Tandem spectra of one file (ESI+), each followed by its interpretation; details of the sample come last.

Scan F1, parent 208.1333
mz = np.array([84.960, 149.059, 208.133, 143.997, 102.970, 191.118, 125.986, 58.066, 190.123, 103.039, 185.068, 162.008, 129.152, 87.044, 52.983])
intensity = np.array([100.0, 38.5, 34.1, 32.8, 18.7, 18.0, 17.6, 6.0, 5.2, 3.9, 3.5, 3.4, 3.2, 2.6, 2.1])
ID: The ion is C12H18NO2+. A better scan would help confirm this. Some main peaks are unassigned, so the spectrum may be mixed. It comes off at 1.4 min.

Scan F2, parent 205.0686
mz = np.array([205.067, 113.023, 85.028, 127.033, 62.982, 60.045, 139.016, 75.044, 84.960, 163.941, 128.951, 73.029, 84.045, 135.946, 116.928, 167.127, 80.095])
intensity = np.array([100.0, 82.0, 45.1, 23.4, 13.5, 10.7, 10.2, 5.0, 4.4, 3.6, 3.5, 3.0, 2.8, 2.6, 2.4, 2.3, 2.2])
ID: Fragments with one fitting formula: 75.044 C3H7O2+, 60.045 C2H6NO+. It comes off at 1.4 min.

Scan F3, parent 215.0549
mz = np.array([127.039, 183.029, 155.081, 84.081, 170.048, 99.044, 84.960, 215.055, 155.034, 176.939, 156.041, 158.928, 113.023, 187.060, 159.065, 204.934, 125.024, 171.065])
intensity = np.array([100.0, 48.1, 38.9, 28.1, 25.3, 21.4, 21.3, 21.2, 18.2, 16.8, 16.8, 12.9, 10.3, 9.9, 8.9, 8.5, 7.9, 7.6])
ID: Losses from the precursor: CH4O to 183.029, C2H4O2 to 155.034. Fragments with one fitting formula: 155.034 C7H7O4+, 125.024 C6H5O3+, 113.023 C5H5O3+. It comes off at 1.4 min.

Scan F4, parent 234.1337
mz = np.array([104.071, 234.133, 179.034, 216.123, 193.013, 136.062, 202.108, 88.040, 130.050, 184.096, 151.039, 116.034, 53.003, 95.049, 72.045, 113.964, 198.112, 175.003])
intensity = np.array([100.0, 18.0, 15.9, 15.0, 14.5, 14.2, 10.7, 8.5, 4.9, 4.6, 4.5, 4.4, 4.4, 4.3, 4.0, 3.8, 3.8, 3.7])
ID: [M+H]+ of C10H19NO5; best candidate, uncertain: Methyl pantothenate, COC(=O)CCNC(=O)C(O)C(C)(C)CO. Likely class: Carboxylic acids and derivatives. (p = 0.59). It comes off at 1.4 min.
Structure candidates for C10H19NO5 [M+H]+, most likely first: Methyl pantothenate, COC(=O)CCNC(=O)C(O)C(C)(C)CO 0.59; none of these 0.41
Peaks: 53.003 = C3HO+; 72.045 = C3H6NO+; 88.040 = C3H6NO2+; 95.049 = C6H7O+; 104.071 = C4H10NO2+; 116.034 = C4H6NO3+; 130.050 = C5H8NO3+; 184.096 = C9H14NO3+ loss of CH6O2; 202.108 = C9H16NO4+ loss of CH4O; 216.123 = C10H18NO4+ loss of H2O; 234.133 = C10H20NO5+ precursor

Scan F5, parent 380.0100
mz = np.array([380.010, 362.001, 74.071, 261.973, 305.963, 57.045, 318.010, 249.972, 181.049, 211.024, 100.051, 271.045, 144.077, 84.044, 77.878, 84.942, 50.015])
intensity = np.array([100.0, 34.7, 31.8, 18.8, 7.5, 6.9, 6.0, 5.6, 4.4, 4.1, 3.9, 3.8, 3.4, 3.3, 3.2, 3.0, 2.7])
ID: Losses from the precursor: H2O to 362.001. Fragments with one fitting formula: 84.044 C4H6NO+, 74.071 C2H8N3+, 57.045 C2H5N2+. It comes off at 1.5 min.

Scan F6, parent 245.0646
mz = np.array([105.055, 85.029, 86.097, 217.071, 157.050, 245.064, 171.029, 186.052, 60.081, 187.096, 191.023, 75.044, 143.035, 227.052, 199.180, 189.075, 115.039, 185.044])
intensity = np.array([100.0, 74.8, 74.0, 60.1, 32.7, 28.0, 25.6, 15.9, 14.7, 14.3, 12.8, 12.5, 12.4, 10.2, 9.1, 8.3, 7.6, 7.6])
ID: Losses from the precursor: CO to 217.071. Fragments with one fitting formula: 115.039 C5H7O3+, 105.055 C4H9O3+, 85.029 C4H5O2+, 75.044 C3H7O2+. It comes off at 1.5 min.

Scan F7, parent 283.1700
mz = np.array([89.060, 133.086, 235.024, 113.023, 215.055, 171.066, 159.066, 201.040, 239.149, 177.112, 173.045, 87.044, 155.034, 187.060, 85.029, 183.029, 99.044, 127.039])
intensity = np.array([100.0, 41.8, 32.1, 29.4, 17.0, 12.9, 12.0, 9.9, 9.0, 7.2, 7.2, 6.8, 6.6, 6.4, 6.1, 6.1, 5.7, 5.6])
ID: Fragments with one fitting formula: 133.086 C6H13O3+, 89.060 C4H9O2+, 87.044 C4H7O2+, 85.029 C4H5O2+. It comes off at 1.5 min.

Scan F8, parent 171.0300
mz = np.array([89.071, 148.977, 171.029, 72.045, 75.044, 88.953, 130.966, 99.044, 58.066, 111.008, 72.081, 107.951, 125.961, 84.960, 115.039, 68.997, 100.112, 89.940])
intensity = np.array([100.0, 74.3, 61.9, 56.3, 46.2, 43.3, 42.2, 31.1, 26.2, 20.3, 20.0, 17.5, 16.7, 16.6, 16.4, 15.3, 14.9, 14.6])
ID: Fragments with one fitting formula: 115.039 C5H7O3+, 111.008 C5H3O3+. It comes off at 1.5 min.

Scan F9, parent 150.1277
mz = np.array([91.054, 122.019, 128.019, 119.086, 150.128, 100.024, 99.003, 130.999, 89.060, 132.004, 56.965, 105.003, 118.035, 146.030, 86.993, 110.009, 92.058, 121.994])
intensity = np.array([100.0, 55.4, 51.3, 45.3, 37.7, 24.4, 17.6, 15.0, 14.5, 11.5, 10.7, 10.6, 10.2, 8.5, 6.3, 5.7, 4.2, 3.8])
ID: The ion is C10H16N+. It comes off at 1.5 min.

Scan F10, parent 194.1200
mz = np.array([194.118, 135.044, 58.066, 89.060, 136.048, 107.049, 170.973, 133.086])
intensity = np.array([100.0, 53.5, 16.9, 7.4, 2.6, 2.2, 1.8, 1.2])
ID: Likely formula C11H15NO2 ([M+H]+, ion C11H16NO2+). (p = 0.84). It comes off at 1.5 min.
Structure candidates for C11H15NO2 [M+H]+, most likely first: Butyl 4-aminobenzoate, CCCCOC(=O)c1ccc(N)cc1 0.20; pentyl pyridine-4-carboxylate, CCCCCOC(=O)c1ccncc1 0.04; none of these 0.76
Peaks: 58.066 = C3H8N+; 107.049 = C7H7O+ loss of C4H9NO; 135.044 = C8H7O2+ loss of C3H9N; 194.118 = C11H16NO2+ precursor

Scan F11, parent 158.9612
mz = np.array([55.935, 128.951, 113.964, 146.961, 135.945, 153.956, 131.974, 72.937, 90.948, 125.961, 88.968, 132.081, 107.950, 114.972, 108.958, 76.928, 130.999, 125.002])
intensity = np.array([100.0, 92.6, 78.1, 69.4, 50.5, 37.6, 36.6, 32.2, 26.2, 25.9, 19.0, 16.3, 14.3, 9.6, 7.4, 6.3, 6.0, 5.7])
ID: Likely inorganic or metal-containing ion. (p = 0.80). It comes off at 1.5 min.

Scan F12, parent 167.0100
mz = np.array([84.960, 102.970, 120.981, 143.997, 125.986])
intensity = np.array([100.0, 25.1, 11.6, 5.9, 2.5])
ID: Likely calcium adduct ion: CaC3H8N2O2Na+. (p = 0.86). It comes off at 1.5 min.

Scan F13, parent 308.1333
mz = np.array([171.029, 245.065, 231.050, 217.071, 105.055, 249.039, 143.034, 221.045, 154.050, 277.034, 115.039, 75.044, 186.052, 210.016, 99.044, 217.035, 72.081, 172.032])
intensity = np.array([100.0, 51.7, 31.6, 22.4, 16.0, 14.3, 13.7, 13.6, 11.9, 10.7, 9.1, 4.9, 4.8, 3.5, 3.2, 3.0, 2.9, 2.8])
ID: Likely formula C12H18O8 ([M+NH4]+, ion C12H22NO8+). (p = 0.96). It comes off at 1.5 min.
Peaks: 75.044 = C3H7O2+; 105.055 = C4H9O3+; 115.039 = C5H7O3+; 143.034 = C6H7O4+; 154.050 = C7H8NO3+; 217.071 = C9H13O6+ loss of C3H9NO2; 231.050 = C9H11O7+ loss of C3H11NO; 245.065 = C10H13O7+ loss of C2H9NO

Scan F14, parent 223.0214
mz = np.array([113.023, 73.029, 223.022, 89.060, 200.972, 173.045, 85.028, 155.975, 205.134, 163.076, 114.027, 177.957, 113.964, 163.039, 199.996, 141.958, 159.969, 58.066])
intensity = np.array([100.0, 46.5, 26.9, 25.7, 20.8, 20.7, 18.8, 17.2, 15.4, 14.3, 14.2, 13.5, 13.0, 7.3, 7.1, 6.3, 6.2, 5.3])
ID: Best ion formula, uncertain: C8H8NaO6+. Another ion of the same compound would help confirm this. (p = 0.70). It comes off at 1.6 min.
Peaks: 73.029 = C3H5O2+; 85.028 = C4H5O2+; 113.023 = C5H5O3+; 223.022 = C8H8NaO6+ precursor

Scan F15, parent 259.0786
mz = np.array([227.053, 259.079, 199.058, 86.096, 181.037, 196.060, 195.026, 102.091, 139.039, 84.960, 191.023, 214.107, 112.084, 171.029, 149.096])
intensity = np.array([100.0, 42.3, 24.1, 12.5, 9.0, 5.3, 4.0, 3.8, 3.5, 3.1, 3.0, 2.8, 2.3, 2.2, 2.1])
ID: Losses from the precursor: CH4O to 227.053, C2H4O2 to 199.058. It comes off at 1.6 min.

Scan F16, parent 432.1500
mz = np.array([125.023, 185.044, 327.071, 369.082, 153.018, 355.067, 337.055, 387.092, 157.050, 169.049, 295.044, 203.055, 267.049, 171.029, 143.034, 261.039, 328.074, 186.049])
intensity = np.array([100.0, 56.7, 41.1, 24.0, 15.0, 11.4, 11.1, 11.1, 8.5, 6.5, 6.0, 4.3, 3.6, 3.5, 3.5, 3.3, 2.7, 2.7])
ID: Best ion formula, uncertain: C18H26NO11+. (p = 0.51). It comes off at 1.6 min.
Peaks: 125.023 = C6H5O3+; 153.018 = C7H5O4+; 157.050 = C7H9O4+; 169.049 = C8H9O4+; 185.044 = C8H9O5+; 203.055 = C8H11O6+; 327.071 = C14H15O9+; 337.055 = C15H13O9+ loss of C3H13NO2; 355.067 = C15H15O10+ loss of C3H11NO; 369.082 = C16H17O10+ loss of C2H9NO; 387.092 = C16H19O11+ loss of C2H7N

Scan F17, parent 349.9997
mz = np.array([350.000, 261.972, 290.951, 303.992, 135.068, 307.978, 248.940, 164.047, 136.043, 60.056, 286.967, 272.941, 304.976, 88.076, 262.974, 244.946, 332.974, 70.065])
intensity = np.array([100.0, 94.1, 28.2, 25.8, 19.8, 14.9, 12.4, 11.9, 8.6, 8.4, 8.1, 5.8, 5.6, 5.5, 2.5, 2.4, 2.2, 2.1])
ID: Likely inorganic or metal-containing ion. (p = 0.65). It comes off at 1.6 min.

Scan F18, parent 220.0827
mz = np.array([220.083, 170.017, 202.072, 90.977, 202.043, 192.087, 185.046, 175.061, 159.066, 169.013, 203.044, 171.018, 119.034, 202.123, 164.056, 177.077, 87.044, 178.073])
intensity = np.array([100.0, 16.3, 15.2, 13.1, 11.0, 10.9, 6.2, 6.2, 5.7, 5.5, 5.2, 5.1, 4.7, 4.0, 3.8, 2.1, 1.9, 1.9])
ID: Likely formula C9H9N5O2 ([M+H]+, ion C9H10N5O2+). It comes off at 1.6 min.

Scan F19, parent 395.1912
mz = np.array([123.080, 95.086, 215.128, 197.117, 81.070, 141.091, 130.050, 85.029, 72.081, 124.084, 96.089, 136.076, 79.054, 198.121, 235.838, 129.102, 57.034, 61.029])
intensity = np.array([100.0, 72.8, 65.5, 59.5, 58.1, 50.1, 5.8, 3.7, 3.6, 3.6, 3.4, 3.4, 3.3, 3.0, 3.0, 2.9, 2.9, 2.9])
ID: Likely formula C17H30O10 ([M+H]+, ion C17H31O10+). (p = 0.89). It comes off at 1.6 min.
Peaks: 81.070 = C6H9+; 95.086 = C7H11+; 123.080 = C8H11O+; 141.091 = C8H13O2+; 197.117 = C11H17O3+; 215.128 = C11H19O4+

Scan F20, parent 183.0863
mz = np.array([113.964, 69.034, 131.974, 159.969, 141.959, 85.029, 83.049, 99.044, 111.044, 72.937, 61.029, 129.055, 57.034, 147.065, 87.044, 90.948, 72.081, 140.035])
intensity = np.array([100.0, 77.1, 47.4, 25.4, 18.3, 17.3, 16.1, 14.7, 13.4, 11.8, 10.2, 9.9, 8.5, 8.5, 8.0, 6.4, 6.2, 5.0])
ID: The ion is C6H15O6+. Some main peaks are unassigned, so the spectrum may be mixed. It comes off at 1.6 min.

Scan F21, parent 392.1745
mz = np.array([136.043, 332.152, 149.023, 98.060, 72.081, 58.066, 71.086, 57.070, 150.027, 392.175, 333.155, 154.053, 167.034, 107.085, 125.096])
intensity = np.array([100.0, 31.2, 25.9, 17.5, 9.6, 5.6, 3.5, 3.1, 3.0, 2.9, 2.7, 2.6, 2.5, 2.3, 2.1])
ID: Fragments with one fitting formula: 98.060 C5H8NO+, 72.081 C4H10N+, 58.066 C3H8N+. Formula candidates: C17H30NO7S+ (score 0.08, explains 93%). It comes off at 1.6 min.

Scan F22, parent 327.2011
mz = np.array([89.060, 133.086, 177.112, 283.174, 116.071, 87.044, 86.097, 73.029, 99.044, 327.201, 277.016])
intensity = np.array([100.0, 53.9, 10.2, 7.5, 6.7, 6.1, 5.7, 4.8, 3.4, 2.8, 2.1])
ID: Likely heptaethylene glycol, OCCOCCOCCOCCOCCOCCOCCO (C14H30O8, [M+H]+). Likely class: Organooxygen compounds. (p = 0.73). It comes off at 1.7 min.
Structure candidates for C14H30O8 [M+H]+, most likely first: heptaethylene glycol, OCCOCCOCCOCCOCCOCCOCCO 0.73; none of these 0.27
Peaks: 73.029 = C3H5O2+; 87.044 = C4H7O2+; 89.060 = C4H9O2+ (*CCOCCO); 133.086 = C6H13O3+ (*CCOCCOCCO); 177.112 = C8H17O4+ (*CCOCCOCCOCCO); 283.174 = C12H27O7+ loss of C2H4O; 327.201 = C14H31O8+ precursor

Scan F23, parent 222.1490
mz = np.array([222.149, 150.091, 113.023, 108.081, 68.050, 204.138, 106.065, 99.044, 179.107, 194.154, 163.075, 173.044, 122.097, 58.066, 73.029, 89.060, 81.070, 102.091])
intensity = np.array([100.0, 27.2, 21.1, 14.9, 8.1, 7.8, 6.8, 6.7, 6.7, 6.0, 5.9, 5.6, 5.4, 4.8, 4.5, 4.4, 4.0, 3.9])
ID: Best ion formula, uncertain: C13H20NO2+. (p = 0.59). It comes off at 1.7 min.
Peaks: 58.066 = C3H8N+; 68.050 = C4H6N+; 73.029 = C3H5O2+; 81.070 = C6H9+; 99.044 = C5H7O2+; 102.091 = C5H12NO+; 106.065 = C7H8N+; 108.081 = C7H10N+; 122.097 = C8H12N+; 150.091 = C9H12NO+ loss of C4H8O; 163.075 = C10H11O2+ loss of C3H9N; 179.107 = C11H15O2+ loss of C2H5N; 194.154 = C12H20NO+ loss of CO; 204.138 = C13H18NO+ loss of H2O; 222.149 = C13H20NO2+ precursor

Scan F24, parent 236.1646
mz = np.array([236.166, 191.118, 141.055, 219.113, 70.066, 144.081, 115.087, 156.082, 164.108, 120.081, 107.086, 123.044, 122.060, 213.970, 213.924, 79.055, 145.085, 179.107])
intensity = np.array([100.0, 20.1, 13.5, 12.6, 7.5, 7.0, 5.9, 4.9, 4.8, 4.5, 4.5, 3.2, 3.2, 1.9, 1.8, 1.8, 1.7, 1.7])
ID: Best ion formula, uncertain: C14H22NO2+. It comes off at 1.7 min.

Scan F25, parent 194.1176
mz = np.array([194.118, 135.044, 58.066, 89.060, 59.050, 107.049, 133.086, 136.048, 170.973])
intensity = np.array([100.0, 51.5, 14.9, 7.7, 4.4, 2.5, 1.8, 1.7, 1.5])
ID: Likely formula C11H16NO2 ([M]+, ion C11H16NO2+). (p = 0.86). It comes off at 1.7 min.
Structure candidates for C11H16NO2 [M]+, most likely first: (4-carboxyphenyl)methyl-trimethylazanium, C[N+](C)(C)Cc1ccc(C(=O)O)cc1 0.57; (3-carboxyphenyl)methyl-trimethylazanium, C[N+](C)(C)Cc1cccc(C(=O)O)c1 0.06; none of these 0.37
Peaks: 58.066 = C3H8N+; 59.050 = C3H7O+; 107.049 = C7H7O+ loss of C4H9NO; 135.044 = C8H7O2+ loss of C3H9N; 194.118 = C11H16NO2+ precursor

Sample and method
Source given for the study: environmental samples
Mass spectrometer: Q Exactive
Preparation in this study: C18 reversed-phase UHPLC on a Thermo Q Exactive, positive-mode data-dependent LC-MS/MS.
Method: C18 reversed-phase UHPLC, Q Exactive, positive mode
Project: EMP 500 Metabolomics
